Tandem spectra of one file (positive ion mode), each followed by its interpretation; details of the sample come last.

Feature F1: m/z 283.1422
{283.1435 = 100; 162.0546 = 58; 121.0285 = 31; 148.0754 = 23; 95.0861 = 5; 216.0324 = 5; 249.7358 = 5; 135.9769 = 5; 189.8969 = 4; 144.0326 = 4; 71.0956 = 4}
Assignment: [M+H]+ of C17H18N2O2; best candidate, uncertain: N-[4-[4-(dimethylamino)benzoyl]phenyl]acetamide, CC(=O)Nc1ccc(C(=O)c2ccc(N(C)C)cc2)cc1. Class: Benzene and substituted derivatives. Eluted at 519 s.
Candidates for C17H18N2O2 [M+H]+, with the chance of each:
- N-[4-[4-(dimethylamino)benzoyl]phenyl]acetamide, CC(=O)Nc1ccc(C(=O)c2ccc(N(C)C)cc2)cc1: 55%
- something else: 45%

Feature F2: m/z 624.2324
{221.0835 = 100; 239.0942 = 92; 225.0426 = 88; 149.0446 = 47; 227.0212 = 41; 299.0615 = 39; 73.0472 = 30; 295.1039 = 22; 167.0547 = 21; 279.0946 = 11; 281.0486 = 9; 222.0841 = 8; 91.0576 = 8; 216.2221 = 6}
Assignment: Reads as siloxane background ion. Eluted at 520 s.

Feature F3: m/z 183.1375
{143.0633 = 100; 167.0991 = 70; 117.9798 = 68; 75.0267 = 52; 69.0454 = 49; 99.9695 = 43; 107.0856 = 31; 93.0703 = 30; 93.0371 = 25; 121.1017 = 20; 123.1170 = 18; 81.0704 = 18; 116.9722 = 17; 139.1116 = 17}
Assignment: Precursor loses C2H4O2 to 123.1170. Fragments: 121.1017 C9H13+, 107.0856 C8H11+, 93.0703 C7H9+. Tentative composition C11H19O2+. Much of the strong signal is not assigned to this ion. Eluted at 522 s.

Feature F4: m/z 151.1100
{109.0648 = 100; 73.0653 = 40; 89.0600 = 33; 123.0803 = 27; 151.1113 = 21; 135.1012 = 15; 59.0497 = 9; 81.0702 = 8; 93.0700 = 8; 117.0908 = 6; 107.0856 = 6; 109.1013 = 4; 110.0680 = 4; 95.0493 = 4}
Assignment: Precursor loses C2H4 to 123.0803. Ion C10H15O+, likely [M+H]+ of C10H14O; structure open. Eluted at 523 s.
Candidates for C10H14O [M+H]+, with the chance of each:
- 2-Methyl-5-(prop-1-en-2-yl)cyclohex-3-enone, C=C(C)C1C=CC(C)C(=O)C1: 43%
- 1s-(-)-Verbenone, CC1=CC(=O)C2CC1C2(C)C: 9%
- Carvone, C=C(C)C1CC=C(C)C(=O)C1: 4%
- something else: 44%

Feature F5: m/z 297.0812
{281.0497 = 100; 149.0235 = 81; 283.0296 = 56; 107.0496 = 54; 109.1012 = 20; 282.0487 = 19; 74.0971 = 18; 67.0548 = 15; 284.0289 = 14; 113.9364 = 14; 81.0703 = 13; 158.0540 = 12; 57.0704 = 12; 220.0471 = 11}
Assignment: Fragments with one fitting formula: 107.0496 C7H7O+, 81.0703 C6H9+, 74.0971 C4H12N+, 67.0548 C5H7+, 57.0704 C4H9+. Eluted at 535 s.

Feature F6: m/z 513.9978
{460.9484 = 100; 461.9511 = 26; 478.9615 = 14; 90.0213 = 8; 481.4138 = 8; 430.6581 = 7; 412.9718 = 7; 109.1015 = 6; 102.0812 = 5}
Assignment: Precursor loses H2O + NH3 to 478.9615. Fragments with one fitting formula: 109.1015 C8H13+. Eluted at 554 s.

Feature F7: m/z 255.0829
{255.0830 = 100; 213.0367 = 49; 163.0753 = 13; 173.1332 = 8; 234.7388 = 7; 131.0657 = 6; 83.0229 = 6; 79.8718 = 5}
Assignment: Precursor loses C3H6 to 213.0367. Fragment formulas: 213.0367 C7H10NaO6+, 163.0753 C10H11O2+. Tentative composition C10H16NaO6+. Eluted at 655 s.

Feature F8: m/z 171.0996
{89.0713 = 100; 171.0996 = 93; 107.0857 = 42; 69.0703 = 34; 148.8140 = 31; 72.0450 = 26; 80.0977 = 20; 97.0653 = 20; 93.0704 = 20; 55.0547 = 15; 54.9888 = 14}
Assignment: Fragments with one fitting formula: 97.0653 C6H9O+. Eluted at 658 s.

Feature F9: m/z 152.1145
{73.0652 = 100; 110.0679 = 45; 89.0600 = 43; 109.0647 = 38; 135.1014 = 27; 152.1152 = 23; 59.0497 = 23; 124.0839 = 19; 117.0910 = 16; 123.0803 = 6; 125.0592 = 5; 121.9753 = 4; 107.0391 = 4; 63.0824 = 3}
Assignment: Precursor loses C2H4 to 124.0839, C3H6 to 110.0679. Tentative composition C10H15O+. What was isolated is the M+1 isotope of that ion. Eluted at 675 s.

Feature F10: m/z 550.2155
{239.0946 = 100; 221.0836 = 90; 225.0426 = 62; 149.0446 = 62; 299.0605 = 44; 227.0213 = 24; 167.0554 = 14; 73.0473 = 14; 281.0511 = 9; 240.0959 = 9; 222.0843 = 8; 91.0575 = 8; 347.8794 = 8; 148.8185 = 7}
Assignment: Reads as siloxane background ion. Eluted at 677 s.

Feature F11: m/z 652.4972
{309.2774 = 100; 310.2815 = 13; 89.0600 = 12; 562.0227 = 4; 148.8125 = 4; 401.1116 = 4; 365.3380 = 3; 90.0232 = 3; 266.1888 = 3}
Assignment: [M+NH4]+ of C34H66O10; a weak lead is CCCCCCCCC=CCCCCCCCC(=O)OCCOCCOCCOCCOCCOCCOCCOCCO or something close to it. Eluted at 687 s.
Candidates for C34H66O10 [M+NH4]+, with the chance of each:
- CCCCCCCCC=CCCCCCCCC(=O)OCCOCCOCCOCCOCCOCCOCCOCCO: 57%
- something else: 43%

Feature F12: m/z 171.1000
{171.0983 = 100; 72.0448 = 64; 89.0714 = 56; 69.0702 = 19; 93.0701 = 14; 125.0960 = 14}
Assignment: Precursor loses CH2O2 to 125.0960. Fragments with one fitting formula: 125.0960 C8H13O+, 93.0701 C7H9+, 69.0702 C5H9+. Eluted at 712 s.

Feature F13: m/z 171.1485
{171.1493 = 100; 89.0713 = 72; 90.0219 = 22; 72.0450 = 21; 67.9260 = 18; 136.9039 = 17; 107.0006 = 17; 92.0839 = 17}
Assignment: Fragments with one fitting formula: 89.0713 C3H9N2O+, 72.0450 C3H6NO+. Tentative formulas, best first: C9H19N2O+ (score 0.13, explains 52%). Eluted at 742 s.

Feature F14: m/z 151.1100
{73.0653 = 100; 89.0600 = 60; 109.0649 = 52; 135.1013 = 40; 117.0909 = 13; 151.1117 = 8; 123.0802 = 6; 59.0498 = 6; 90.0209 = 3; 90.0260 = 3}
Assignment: Fragments: 123.0802 C8H11O+, 109.0649 C7H9O+, 73.0653 C4H9O+. Ion C10H15O+, likely [M+H]+ of C10H14O; structure open. Eluted at 762 s.
Candidates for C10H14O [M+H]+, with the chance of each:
- 1s-(-)-Verbenone, CC1=CC(=O)C2CC1C2(C)C: 18%
- 4-oxatetracyclo[6.3.0.02,5.03,7]undecane, C1CC2C3CC4OC3C4C2C1: 8%
- Chrysanthenone, CC1=CCC2C(=O)C1C2(C)C: 5%
- something else: 69%

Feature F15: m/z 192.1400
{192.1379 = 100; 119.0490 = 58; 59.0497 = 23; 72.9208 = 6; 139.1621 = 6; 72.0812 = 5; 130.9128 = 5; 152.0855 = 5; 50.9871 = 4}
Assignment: Fragment formulas: 119.0490 C8H7O+, 72.0812 C4H10N+, 59.0497 C3H7O+. Tentative composition C12H18NO+. Eluted at 806 s.

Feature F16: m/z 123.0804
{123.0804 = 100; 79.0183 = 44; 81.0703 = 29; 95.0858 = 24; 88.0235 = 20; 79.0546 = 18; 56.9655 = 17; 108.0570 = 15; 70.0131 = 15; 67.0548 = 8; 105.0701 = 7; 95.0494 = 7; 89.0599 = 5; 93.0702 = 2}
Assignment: Precursor loses H2O to 105.0701, CO to 95.0858, C2H4 to 95.0494, C2H2O to 81.0703. Ion C8H11O+, likely [M+H]+ of C8H10O; structure open. Eluted at 898 s.

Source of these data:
Organisms in the study include: Bacteria, Fungi
Mass spectrometer: Q Exactive Plus
Run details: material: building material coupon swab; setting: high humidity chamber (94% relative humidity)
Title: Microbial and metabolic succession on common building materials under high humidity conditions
